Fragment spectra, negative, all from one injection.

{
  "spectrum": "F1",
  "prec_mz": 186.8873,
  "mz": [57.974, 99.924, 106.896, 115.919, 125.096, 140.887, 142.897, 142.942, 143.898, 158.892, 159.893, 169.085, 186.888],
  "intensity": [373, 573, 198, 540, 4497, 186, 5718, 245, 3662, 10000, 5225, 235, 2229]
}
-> Reads as inorganic or metal-containing ion. The spectrum may be mixed. Elutes at 27.9 min. Collision energy 21.5.

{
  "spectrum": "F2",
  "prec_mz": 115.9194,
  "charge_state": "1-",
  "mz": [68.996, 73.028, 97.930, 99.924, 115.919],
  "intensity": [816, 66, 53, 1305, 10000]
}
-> Reads as inorganic or metal-containing ion. This scan alone may not settle the call. Elutes at 27.9 min. Collision energy 21.5.

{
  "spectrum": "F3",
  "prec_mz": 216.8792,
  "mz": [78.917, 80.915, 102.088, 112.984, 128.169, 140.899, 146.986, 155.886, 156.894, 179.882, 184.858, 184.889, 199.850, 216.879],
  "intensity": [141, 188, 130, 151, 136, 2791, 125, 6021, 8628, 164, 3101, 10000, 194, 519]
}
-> Reads as inorganic or metal-containing ion. Elutes at 27.9 min. Collision energy 21.5.

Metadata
Organism: Solanum lycopersicum
Mass spectrometer: Thermo Q Exactive Plus Orbitrap
Sample metadata: strain: Moneymaker; extract: isopropanol/chloroform/methanol lipid extraction; treatment: control (no waterlogging); material: roots; method: C30 reversed phase, negative mode; chromatography: Reversed phase; Thermo Accucore C30 (150 x 2.1mm,2.6um)
Dataset: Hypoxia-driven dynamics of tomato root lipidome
